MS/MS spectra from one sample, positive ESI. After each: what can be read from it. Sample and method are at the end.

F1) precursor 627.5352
341.3056	999	C21H41O3+
627.5349	367	precursor
95.0853	310	C7H11+
119.0855	244	C9H11+
203.1797	229	C15H23+
91.0541	188	C7H7+
109.1012	179	C8H13+
133.1013	175	C10H13+
105.0698	152	C8H9+
93.0697	112	C7H9+
123.1169	111	C9H15+
97.1010	110	C7H13+
395.3162	100	C24H43O4+
147.1170	97	C11H15+
121.1012	88	C9H13+
107.0854	87	C8H11+
131.0858	80	C10H11+
117.0699	77	C9H9+
137.1328	62	C10H17+
145.1013	58	C11H13+
267.2685	58	C18H35O+
111.1167	57	C8H15+
269.2265	56	C20H29+
171.1170	53	C13H15+
157.1014	49	C12H13+
161.1326	49	C12H17+
135.1171	45	C10H15+
Best ion formula, uncertain: C41H71O4+. tR 1032 s.

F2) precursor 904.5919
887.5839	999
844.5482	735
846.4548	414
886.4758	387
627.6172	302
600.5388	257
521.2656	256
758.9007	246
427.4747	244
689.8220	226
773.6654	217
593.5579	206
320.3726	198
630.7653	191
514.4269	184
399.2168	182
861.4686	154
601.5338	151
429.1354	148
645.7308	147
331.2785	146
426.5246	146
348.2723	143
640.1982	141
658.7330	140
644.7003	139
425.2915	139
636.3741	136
Best ion formula, uncertain: C47H87NO13P+. This scan alone may not settle the call. tR 1033 s.

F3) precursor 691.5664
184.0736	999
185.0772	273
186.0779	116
Likely inorganic or metal-containing ion. This scan alone may not settle the call. Estimated probability 0.78. tR 1035 s.

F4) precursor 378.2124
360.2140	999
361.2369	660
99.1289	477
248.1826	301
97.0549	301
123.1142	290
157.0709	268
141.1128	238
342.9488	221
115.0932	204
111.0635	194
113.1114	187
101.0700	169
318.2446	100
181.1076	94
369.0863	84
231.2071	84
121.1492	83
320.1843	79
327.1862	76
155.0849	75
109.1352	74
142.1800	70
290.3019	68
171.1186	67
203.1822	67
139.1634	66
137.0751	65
Best ion formula, uncertain: C17H32NO8+. This scan alone may not settle the call. tR 1055 s.

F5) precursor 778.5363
595.4708	999
146.9821	553	C2H5NaO4P+
719.4633	460	C39H69NaO8P+ loss of C3H9N
573.4882	307	C37H65O4+
778.5366	226	precursor
Best ion formula, uncertain: C42H78NNaO8P+. Class: Glycerophospholipids. Estimated probability 0.51. tR 1066 s.

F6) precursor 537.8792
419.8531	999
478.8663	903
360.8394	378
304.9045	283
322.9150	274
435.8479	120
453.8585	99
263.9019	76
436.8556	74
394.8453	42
Likely inorganic or metal-containing ion. Estimated probability 0.80. tR 1071 s.

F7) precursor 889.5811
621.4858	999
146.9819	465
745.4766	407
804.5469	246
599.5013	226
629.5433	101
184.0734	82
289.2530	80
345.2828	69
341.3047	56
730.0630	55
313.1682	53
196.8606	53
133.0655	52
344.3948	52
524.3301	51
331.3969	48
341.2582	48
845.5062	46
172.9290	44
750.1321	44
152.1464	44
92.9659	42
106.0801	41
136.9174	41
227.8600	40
Best ion formula, uncertain: C47H86O13P+. This scan alone may not settle the call. tR 1076 s.

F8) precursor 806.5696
184.1118	999	C13H14N+
746.5881	697
747.5798	252
622.5709	80
745.6122	65
623.5673	40
Ion C46H81NO8P+, likely [M+H]+ of C46H80NO8P; structure open. Class: Glycerophospholipids. This scan alone may not settle the call. Estimated probability 0.74. tR 1083 s.

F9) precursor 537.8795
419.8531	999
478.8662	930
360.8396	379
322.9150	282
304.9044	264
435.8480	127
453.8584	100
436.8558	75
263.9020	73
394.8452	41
Likely inorganic or metal-containing ion. Estimated probability 0.80. tR 1086 s.

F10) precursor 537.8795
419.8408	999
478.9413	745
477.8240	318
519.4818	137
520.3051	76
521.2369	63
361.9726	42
Likely inorganic or metal-containing ion. Estimated probability 0.80. tR 1086 s.

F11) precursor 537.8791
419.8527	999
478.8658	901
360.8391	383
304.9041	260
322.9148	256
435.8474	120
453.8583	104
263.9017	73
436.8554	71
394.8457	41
Likely inorganic or metal-containing ion. Estimated probability 0.80. tR 1119 s.

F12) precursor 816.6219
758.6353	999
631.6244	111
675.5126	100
Best ion formula, uncertain: C44H87N3O8P+. This ion alone may not settle the call. tR 1148 s.

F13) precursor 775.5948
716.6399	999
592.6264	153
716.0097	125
Best ion formula, uncertain: C42H84N2O8P+. This scan alone may not settle the call. Some main peaks are unassigned, so the spectrum may be mixed. tR 1170 s.

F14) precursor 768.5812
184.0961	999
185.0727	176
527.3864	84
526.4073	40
Tentatively the lipid PC 36:3 (C44H82NO8P, [M+H-H2O]+). What was isolated is the M+2 isotope of that ion. Estimated probability 0.55. tR 1187 s.

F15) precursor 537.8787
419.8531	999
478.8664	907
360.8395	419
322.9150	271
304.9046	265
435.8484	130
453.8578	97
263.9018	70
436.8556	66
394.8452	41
Likely inorganic or metal-containing ion. Estimated probability 0.80. tR 1195 s.

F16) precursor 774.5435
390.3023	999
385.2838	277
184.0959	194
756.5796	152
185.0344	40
Best ion formula, uncertain: C45H77NO7P+. This scan alone may not settle the call. tR 1200 s.

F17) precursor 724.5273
364.2979	999	C19H43NO3P+
361.4145	288
706.5961	163
Best ion formula, uncertain: C41H75NO7P+. Class: Glycerophospholipids. Estimated probability 0.85. tR 1217 s.

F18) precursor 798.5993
184.0532	999
673.5824	305
674.5620	285	C42H77NO3P+
Ion C45H85NO8P+, likely [M+H]+ of C45H84NO8P; structure open. Class: Glycerophospholipids. This scan alone may not settle the call. Estimated probability 0.79. tR 1220 s.

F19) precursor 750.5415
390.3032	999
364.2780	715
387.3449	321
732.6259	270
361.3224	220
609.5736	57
Best ion formula, uncertain: C43H77NO7P+. This scan alone may not settle the call. tR 1225 s.

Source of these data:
Species: Homo sapiens
Mass spectrometer: LTQ Velos ETD
Material: blood plasma
Method: LC-MS/MS lipidomics positive mode
Clinical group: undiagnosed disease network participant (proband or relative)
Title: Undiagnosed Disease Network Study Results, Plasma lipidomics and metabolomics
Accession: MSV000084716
